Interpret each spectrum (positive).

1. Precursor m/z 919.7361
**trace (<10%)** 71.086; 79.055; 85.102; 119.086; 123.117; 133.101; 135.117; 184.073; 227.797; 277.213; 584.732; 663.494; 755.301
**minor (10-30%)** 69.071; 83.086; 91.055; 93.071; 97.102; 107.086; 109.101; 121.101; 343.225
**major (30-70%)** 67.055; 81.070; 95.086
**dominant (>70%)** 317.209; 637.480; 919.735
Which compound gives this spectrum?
Peaks explained: 95.086 C7H11+, 81.070 C6H9+. Ion formula C57H100NaO7+; adduct and structure open. Likely class: Glycerolipids. tR 24.7 min.

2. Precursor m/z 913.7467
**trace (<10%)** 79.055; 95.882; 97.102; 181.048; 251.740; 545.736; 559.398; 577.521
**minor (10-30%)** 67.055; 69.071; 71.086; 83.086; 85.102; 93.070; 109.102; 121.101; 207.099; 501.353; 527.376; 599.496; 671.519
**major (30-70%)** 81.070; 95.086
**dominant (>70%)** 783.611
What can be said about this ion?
Small ions: 121.101 C9H13+, 109.102 C8H13+, 95.086 C7H11+, 93.070 C7H9+, 85.102 C6H13+, 83.086 C6H11+, 81.070 C6H9+, 69.071 C5H9+. tR 24.9 min.

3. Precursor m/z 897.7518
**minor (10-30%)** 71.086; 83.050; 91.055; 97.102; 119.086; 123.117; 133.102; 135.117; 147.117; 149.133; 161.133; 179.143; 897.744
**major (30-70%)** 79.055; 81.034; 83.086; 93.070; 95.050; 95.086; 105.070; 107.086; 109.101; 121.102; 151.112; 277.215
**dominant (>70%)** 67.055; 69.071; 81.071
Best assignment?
Tentative composition C57H101O7+. tR 24.8 min.

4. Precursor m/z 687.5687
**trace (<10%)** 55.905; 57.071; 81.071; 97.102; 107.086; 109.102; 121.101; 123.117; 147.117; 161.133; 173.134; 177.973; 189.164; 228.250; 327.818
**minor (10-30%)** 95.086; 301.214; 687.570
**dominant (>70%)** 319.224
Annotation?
Main product ions: 147.117 C11H15+, 121.101 C9H13+, 109.102 C8H13+, 95.086 C7H11+, 81.071 C6H9+, 57.071 C4H9+. Tentative composition C45H76NaO3+. tR 24.6 min.

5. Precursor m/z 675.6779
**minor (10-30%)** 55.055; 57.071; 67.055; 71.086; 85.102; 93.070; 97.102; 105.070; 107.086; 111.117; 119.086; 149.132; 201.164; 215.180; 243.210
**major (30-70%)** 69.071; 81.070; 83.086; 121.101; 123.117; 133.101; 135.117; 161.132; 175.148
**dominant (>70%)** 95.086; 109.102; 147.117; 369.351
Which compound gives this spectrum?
Small ions: 123.117 C9H15+, 109.102 C8H13+, 107.086 C8H11+, 97.102 C7H13+, 95.086 C7H11+, 83.086 C6H11+, 81.070 C6H9+, 69.071 C5H9+. tR 25.5 min.

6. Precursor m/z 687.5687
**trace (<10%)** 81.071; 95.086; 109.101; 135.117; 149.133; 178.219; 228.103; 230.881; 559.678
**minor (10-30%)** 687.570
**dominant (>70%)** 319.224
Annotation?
Main product ions: 149.133 C11H17+, 135.117 C10H15+, 109.101 C8H13+, 95.086 C7H11+, 81.071 C6H9+. Tentative composition C45H76NaO3+. tR 25.2 min.

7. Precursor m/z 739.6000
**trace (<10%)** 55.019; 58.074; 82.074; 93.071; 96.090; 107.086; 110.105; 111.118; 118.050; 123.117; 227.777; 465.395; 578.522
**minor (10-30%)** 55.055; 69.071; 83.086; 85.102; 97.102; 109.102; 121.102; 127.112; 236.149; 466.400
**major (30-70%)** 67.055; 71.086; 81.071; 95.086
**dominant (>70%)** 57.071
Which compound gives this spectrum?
Small ions: 127.112 C8H15O+, 109.102 C8H13+, 97.102 C7H13+, 95.086 C7H11+, 83.086 C6H11+, 81.071 C6H9+, 71.086 C5H11+, 67.055 C5H7+. tR 25.0 min.

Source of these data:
Species: Homo sapiens
Mass spectrometer: Q Exactive Plus
Sample: material: blood plasma; extract: MTBE/methanol
Project: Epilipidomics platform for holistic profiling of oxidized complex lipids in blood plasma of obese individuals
